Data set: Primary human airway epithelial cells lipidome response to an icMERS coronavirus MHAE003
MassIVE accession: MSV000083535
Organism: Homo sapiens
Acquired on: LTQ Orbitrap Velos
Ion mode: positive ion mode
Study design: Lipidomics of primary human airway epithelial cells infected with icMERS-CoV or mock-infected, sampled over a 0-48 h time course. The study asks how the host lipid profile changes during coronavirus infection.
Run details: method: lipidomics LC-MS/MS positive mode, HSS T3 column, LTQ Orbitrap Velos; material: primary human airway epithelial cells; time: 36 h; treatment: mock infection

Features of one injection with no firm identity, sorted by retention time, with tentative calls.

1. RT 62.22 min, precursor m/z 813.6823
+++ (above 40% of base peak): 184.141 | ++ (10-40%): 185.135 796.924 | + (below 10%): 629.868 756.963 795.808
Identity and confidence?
Tentative composition C47H94N2O6P+. A better scan would help confirm this. Much of the strong signal is not assigned to this ion.

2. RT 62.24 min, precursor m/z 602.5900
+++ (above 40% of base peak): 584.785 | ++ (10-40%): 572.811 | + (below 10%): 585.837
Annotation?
Tentative composition C40H76NO2+. A better scan would help confirm this. Much of the strong signal is not assigned to this ion.

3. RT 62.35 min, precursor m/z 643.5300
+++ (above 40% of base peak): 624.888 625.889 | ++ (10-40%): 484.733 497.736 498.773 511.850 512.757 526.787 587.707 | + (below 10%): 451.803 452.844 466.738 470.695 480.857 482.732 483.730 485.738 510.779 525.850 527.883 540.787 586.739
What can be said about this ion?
Tentative composition C39H72NaO5+. A better scan would help confirm this.

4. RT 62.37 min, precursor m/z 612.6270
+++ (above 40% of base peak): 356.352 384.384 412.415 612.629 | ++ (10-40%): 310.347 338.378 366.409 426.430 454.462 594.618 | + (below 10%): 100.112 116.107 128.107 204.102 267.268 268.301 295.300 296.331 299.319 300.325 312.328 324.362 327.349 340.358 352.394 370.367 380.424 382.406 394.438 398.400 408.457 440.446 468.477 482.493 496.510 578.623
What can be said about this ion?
Tentative composition C39H82NO3+. Confidence 0.77.
Assigned peaks: 612.629: C39H82NO3+ (precursor); 594.618: C39H80NO2+; 468.477: C30H62NO2+; 454.462: C29H60NO2+; 440.446: C28H58NO2+; 426.430: C27H56NO2+; 412.415: C26H54NO2+; 408.457: C28H58N+; 398.400: C25H52NO2+; 384.384: C24H50NO2+; 380.424: C26H54N+; 366.409: C25H52N+; 356.352: C22H46NO2+; 352.394: C24H50N+; 338.378: C23H48N+; 324.362: C22H46N+; 310.347: C21H44N+; 296.331: C20H42N+; 100.112: C6H14N+

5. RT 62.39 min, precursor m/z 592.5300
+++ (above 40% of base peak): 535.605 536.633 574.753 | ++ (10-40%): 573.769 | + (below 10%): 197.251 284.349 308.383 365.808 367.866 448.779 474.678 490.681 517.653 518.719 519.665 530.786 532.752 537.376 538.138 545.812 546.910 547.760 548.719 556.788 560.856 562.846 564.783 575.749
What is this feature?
Reads as inorganic or metal-containing ion. A better scan would help confirm this. Confidence 0.78.

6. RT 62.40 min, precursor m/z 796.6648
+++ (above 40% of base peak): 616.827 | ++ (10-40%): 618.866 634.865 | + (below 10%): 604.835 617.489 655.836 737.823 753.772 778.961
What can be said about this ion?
Composition C47H90NO8+; not identified further. A better scan would help confirm this. Much of the strong signal is not assigned to this ion.

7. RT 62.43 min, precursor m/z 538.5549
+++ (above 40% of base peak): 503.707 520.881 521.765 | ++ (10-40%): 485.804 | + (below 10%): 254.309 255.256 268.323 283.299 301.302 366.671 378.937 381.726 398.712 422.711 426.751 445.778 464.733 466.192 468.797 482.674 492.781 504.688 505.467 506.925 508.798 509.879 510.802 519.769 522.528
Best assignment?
Composition C35H72NO2+; not identified further. A better scan would help confirm this.

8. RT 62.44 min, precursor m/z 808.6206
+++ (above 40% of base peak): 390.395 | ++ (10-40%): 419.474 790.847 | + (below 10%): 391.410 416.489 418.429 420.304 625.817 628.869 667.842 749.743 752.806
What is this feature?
Tentative composition C47H87NO7P+. A better scan would help confirm this. Much of the strong signal is not assigned to this ion.

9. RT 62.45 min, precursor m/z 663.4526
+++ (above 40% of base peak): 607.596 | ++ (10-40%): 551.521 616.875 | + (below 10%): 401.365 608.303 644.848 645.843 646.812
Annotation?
Tentative composition C42H64O4P+. A better scan would help confirm this. Much of the strong signal is not assigned to this ion.

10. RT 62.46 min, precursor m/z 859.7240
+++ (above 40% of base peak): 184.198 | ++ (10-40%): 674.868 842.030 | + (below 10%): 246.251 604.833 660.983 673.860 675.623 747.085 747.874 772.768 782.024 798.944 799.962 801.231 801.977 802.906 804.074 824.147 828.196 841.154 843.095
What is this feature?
Tentative composition C49H100N2O7P+. A better scan would help confirm this. Much of the strong signal is not assigned to this ion.

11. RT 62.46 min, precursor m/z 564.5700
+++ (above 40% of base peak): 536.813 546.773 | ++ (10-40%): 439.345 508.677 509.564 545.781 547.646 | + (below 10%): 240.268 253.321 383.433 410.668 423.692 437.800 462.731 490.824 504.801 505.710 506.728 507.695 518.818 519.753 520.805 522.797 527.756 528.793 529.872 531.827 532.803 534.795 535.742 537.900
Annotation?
Composition C37H74NO2+; not identified further. A better scan would help confirm this.

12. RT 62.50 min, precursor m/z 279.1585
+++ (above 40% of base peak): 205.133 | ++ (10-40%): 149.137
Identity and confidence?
Tentative composition C16H23O4+. A better scan would help confirm this. Much of the strong signal is not assigned to this ion.

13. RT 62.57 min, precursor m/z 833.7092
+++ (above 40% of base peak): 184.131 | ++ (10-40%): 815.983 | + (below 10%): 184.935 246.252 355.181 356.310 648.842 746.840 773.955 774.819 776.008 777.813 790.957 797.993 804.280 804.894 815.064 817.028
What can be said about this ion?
Composition C47H98N2O7P+; not identified further. A better scan would help confirm this. Much of the strong signal is not assigned to this ion.

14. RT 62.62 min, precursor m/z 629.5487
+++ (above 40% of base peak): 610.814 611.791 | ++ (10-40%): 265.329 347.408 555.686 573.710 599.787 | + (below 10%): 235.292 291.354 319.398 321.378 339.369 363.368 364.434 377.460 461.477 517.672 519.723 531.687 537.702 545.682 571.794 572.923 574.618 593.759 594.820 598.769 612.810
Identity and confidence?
Reads as inorganic or metal-containing ion. A better scan would help confirm this. Confidence 0.78.

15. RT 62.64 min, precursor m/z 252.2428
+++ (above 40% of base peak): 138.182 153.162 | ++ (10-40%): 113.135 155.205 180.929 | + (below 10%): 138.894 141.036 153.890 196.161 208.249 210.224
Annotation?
Composition C15H30N3+; not identified further. A better scan would help confirm this. Much of the strong signal is not assigned to this ion.

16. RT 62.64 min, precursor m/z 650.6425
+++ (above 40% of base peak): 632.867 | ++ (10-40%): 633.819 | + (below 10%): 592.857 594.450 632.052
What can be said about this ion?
Tentative composition C42H84NO3+. Much of the strong signal is not assigned to this ion.
